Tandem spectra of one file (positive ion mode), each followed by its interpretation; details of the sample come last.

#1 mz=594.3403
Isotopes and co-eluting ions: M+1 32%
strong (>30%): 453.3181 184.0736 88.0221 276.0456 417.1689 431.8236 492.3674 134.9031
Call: Best ion formula, uncertain: C28H53NO10P+. RT = 71 s CE 30.

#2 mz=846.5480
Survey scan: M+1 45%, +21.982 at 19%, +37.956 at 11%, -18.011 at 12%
strong (>30%): 184.0738 [C5H15NO4P+]
medium (5-30%): 527.7198 751.3489 296.7307
Call: Tentatively CCCCCCC=CCCCCCCCC(=O)OC(COC(=O)CCCCC(=O)CC1C(O)CC(O)C1C=CC(O)CCCCC)COP(=O)([O-])OCC[N+](C)(C)C or a related isomer (C44H80NO12P, [M+H]+). Confidence 0.51. RT = 73 s CE 30.

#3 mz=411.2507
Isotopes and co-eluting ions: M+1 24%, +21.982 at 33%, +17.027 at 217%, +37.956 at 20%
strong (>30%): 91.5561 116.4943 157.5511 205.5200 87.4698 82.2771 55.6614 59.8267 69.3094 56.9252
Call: Best ion formula, uncertain: C19H40O7P+. A better scan would help confirm this. Some main peaks are unassigned, so the spectrum may be mixed. RT = 74 s CE 30.

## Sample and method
Organism or sample type: Homo sapiens
Instrument: Thermo Q Exactive Orbitrap
Study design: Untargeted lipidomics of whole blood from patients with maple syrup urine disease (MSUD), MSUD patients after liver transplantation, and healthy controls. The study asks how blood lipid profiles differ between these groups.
Sample metadata: extract: methanol; method: reversed-phase C18, positive mode; material: whole blood; clinical group: healthy control; sample source: Whole blood
Title: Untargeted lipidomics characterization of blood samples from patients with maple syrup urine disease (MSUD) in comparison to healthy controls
